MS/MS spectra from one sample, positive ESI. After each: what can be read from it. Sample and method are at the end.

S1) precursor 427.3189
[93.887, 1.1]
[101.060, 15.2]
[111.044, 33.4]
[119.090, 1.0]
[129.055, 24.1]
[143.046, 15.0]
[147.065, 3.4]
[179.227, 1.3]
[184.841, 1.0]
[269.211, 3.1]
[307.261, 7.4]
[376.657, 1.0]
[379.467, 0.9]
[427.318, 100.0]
By mass alone: 129.055 C6H9O3+, 111.044 C6H7O2+, 101.060 C5H9O2+. Tentative formulas, best first: C26H44NaO3+ 0.28. Elutes at 2297 s.

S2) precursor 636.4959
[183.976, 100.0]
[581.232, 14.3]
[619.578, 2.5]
Tentative formulas, best first: C34H71NO7P+ 0.19. Elutes at 2506 s.

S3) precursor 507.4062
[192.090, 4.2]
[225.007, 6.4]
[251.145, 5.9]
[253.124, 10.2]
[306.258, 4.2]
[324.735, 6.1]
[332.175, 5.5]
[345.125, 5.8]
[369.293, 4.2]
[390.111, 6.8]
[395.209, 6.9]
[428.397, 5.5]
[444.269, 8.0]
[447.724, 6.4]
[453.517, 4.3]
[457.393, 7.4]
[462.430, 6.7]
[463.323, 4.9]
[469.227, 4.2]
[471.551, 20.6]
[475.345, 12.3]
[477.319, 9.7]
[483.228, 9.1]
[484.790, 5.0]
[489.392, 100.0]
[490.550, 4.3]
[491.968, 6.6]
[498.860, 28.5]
Tentative formulas, best first: C31H55O5+ 0.23. Elutes at 2559 s.

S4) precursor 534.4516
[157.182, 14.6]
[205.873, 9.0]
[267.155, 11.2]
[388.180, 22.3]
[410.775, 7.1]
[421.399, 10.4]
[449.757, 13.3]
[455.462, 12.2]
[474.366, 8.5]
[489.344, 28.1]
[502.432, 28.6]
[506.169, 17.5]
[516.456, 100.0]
Tentative composition C33H60NO4+. Elutes at 2492 s.

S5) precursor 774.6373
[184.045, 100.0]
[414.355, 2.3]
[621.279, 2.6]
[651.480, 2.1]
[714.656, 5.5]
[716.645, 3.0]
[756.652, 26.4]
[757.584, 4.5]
Tentative composition C44H89NO7P+. Elutes at 2169 s.

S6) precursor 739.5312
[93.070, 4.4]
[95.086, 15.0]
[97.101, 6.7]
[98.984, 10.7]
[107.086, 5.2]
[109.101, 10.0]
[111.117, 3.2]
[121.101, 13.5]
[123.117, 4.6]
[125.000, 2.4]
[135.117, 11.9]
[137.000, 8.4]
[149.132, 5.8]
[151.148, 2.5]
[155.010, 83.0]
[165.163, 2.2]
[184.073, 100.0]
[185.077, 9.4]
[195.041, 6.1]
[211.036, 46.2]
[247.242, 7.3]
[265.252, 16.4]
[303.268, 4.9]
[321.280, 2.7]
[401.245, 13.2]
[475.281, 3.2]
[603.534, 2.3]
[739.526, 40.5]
By mass alone: 149.132 C11H17+, 135.117 C10H15+, 121.101 C9H13+, 109.101 C8H13+, 107.086 C8H11+, 97.101 C7H13+, 95.086 C7H11+. Elutes at 2629 s.

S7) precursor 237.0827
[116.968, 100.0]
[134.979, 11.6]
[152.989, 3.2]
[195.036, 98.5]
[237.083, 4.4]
Reads as calcium adduct ion (CaC8H21O3S+). Confidence 0.93. Elutes at 2593 s.

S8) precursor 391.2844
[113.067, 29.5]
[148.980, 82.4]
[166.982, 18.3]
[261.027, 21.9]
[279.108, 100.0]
Tentative composition C24H39O4+. Some main peaks are unassigned, so the spectrum may be mixed. Elutes at 1942 s.

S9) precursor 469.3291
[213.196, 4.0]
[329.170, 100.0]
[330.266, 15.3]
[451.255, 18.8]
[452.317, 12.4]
Tentative composition C28H46NaO4+. Elutes at 2386 s.

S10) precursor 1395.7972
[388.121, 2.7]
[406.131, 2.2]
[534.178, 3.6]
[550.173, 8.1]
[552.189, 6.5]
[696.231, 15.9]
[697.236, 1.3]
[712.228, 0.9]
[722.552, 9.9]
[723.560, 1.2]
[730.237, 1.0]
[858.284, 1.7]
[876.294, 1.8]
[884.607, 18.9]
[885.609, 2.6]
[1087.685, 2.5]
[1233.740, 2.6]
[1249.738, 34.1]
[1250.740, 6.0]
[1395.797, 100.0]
[M+Na]+ of C66H120N2O27; a weak lead is CCCCCCCCCCCCCC=CC(O)C(COC1OC(CO)C(OC2OC(CO)C(O)C(OC3OC(CO)C(OC4OC(CO)C(O)C(O)C4OC4OC(C)C(O)C(O)C4O)C(O)C3NC(C)=O)C2O)C(O)C1O)NC(=O)CCCCCCCCCCCCCCC or something close to it. Class: Sphingolipids. Confidence 0.52. Elutes at 2605 s.
Peaks: 388.121 C14H23NNaO10+ | 406.131 C14H25NNaO11+ | 1249.738 C60H110N2NaO23+ | 1395.797 C66H120N2NaO27+ precursor

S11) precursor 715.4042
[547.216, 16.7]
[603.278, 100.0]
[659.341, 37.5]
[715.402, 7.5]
Neutral losses: C4H8 to 659.341. Tentative formulas, best first: C40H59O11+ 0.43. Elutes at 1937 s.

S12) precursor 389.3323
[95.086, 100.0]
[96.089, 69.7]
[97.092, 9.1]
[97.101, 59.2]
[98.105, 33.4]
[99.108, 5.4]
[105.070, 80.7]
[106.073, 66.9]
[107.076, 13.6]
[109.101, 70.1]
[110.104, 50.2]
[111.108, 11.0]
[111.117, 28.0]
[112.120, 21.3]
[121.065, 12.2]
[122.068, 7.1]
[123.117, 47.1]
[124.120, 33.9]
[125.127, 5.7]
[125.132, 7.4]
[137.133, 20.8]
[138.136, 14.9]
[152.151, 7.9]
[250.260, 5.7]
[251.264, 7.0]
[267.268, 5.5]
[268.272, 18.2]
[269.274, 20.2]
By mass alone: 137.133 C10H17+, 123.117 C9H15+, 121.065 C8H9O+, 111.117 C8H15+, 109.101 C8H13+, 105.070 C8H9+, 97.101 C7H13+, 95.086 C7H11+. Elutes at 2406 s.

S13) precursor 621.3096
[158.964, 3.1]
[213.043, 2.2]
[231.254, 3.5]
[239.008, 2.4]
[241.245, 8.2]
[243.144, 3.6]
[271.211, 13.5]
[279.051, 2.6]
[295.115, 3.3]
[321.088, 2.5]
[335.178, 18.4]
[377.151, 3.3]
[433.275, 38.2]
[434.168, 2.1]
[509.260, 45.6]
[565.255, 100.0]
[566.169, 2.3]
The ion is C33H51O7P2+. This scan alone may not settle the call. Elutes at 2502 s.

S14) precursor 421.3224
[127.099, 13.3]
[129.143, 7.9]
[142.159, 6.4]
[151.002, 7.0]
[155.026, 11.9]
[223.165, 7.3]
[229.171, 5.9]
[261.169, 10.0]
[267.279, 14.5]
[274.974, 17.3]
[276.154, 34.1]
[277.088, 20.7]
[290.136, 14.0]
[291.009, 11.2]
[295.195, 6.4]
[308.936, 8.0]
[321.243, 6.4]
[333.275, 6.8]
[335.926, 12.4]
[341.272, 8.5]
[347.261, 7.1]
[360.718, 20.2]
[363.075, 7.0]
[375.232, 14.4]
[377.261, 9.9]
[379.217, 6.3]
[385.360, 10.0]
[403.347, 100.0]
By mass alone: 142.159 C9H20N+. Elutes at 2096 s.

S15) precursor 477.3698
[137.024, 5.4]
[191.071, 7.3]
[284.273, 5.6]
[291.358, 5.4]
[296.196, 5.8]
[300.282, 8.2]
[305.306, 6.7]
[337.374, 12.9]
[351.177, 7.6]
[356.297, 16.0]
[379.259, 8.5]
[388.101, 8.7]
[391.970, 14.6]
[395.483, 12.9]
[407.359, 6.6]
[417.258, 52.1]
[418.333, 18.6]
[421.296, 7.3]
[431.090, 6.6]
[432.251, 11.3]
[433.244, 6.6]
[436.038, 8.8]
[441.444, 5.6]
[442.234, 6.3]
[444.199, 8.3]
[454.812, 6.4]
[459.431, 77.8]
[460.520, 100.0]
Tentative composition C28H49N2O4+. This scan alone may not settle the call. Some main peaks are unassigned, so the spectrum may be mixed. Elutes at 2245 s.

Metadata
Species: Homo sapiens
Instrument: LTQ Orbitrap Velos
Preparation in this study: MPLEx chloroform/methanol extraction of cell monolayers; lipid (organic) phase analysed by LC-MS/MS on an LTQ Orbitrap Velos, positive mode, C18 (HSST3) column.
Run details: time: 0 h; extract: MPLEx chloroform/methanol, organic phase (lipids); method: lipidomics LC-MS/MS, positive mode, C18 column, LTQ Orbitrap Velos; strain: Calu-3; treatment: mock infection; material: cultured lung cells, lipid extract
Data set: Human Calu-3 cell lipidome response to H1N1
